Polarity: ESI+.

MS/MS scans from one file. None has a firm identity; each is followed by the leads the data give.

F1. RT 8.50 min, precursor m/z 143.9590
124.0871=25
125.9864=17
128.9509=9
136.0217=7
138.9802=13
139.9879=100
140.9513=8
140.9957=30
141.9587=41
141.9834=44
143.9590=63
Likely inorganic or metal-containing ion. A better scan would help confirm this. (p = 0.78)

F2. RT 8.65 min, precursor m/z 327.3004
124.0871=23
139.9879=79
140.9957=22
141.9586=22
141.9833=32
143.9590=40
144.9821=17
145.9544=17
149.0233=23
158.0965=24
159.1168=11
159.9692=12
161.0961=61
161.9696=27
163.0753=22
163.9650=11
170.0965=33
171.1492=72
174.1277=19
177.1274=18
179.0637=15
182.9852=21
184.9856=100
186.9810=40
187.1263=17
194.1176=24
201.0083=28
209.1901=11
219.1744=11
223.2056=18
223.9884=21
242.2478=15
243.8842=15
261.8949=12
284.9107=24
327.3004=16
Ion formula C19H39N2O2+; adduct and structure open. A better scan would help confirm this. Much of the strong signal is not assigned to this ion.

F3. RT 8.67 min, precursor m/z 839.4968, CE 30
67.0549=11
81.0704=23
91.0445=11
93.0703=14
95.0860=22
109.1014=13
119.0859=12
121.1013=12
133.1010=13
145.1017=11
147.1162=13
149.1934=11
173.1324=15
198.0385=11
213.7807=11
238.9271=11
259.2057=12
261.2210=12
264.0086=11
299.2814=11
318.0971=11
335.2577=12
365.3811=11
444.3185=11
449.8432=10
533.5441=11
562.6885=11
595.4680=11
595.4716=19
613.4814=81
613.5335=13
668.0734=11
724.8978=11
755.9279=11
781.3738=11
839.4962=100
Fragments with one fitting formula: 121.1013 C9H13+, 109.1014 C8H13+, 95.0860 C7H11+, 93.0703 C7H9+, 81.0704 C6H9+.

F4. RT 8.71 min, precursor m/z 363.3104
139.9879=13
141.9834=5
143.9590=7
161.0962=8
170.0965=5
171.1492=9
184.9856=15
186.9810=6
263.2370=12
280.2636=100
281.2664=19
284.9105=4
Ion formula C20H43O5+; adduct and structure open. A better scan would help confirm this. Much of the strong signal is not assigned to this ion.

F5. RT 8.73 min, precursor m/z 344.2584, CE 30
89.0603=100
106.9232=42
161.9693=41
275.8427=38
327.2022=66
Best ion formula, uncertain: C22H34NO2+. Much of the strong signal is not assigned to this ion.

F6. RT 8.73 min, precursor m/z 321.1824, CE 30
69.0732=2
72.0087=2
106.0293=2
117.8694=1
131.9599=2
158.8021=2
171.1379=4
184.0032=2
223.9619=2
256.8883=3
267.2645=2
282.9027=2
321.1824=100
Ion formula C20H26NaO2+; adduct and structure open. Another ion of the same compound would help confirm this.

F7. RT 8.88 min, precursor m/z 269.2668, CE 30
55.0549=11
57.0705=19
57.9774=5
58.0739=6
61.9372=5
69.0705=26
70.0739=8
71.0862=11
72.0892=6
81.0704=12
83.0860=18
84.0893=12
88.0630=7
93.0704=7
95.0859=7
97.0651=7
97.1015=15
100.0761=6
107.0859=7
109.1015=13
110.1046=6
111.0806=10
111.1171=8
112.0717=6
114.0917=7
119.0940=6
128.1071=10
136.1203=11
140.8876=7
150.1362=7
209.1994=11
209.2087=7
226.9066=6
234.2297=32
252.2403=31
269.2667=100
Neutral losses: NH3 to 252.2403, H2O + NH3 to 234.2297. Ion formula C17H34NO+; adduct and structure open. What was isolated is the M+1 isotope of that ion. (p = 0.98)

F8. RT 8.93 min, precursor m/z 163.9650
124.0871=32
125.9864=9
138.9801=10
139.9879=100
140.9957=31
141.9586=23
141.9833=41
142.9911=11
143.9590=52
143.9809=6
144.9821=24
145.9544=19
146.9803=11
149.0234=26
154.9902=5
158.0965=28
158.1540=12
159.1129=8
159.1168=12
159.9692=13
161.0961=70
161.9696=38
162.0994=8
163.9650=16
Likely inorganic or metal-containing ion. A better scan would help confirm this. (p = 0.78)
